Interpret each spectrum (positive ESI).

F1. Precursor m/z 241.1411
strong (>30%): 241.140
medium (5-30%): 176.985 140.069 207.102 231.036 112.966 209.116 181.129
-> The ion is C11H22NaO4+. Another ion of the same compound would help confirm this. It comes off at 4.3 min.

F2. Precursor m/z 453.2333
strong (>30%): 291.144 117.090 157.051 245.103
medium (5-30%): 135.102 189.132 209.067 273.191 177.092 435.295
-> Candidate ion formulas, none certain: C21H33N4O7+ 0.52. If C21H33N4O7+: main product ions: 273.191 C12H25N4O3+, 177.092 C11H13O2+, 135.102 C6H15O3+, 117.090 C6H13O2+. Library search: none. It comes off at 4.2 min.

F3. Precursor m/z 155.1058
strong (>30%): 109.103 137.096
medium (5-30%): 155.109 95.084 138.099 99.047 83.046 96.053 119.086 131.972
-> Tentative composition C9H15O2+. This scan alone may not settle the call. It comes off at 4.4 min.

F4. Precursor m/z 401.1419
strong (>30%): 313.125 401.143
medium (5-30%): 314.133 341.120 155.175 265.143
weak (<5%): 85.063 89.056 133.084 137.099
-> Formula: undetermined. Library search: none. It comes off at 3.8 min.

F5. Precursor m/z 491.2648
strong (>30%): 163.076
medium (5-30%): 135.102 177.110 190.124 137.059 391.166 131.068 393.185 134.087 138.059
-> Tentative composition C28H35N4O4+. (p = 0.57). It comes off at 4.8 min.
Assigned peaks: 135.102 = C6H15O3+; 137.059 = C8H9O2+; 163.076 = C10H11O2+; 190.124 = C12H16NO+; 391.166 = C23H23N2O4+

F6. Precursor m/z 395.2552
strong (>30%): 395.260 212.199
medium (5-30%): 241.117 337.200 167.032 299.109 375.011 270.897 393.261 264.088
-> Tentative composition C18H39N2O5S+. This scan alone may not settle the call. It comes off at 4.1 min.

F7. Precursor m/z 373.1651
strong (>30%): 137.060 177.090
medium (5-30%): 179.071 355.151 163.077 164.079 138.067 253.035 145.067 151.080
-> Tentatively Tetrahydrocurcumin, COc1cc(CCC(=O)CC(=O)CCc2ccc(O)c(OC)c2)ccc1O or a related isomer (C21H24O6, [M+H]+). Another ion of the same compound would help confirm this. (p = 0.54). It comes off at 4.3 min.
Assigned peaks: 137.060 = C8H9O2+; 163.077 = C10H11O2+; 179.071 = C10H11O3+

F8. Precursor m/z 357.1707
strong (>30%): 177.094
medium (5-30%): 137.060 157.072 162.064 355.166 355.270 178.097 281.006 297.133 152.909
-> The ion is C21H25O5+. This scan alone may not settle the call. Some main peaks are unassigned, so the spectrum may be mixed. It comes off at 4.0 min.

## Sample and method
Species: Homo sapiens
Acquired on: maXis
Preparation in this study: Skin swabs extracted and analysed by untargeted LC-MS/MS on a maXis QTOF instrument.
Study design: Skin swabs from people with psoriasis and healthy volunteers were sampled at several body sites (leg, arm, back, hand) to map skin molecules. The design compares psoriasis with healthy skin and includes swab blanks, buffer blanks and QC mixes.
Material: skin swab
Clinical group: psoriasis
Title: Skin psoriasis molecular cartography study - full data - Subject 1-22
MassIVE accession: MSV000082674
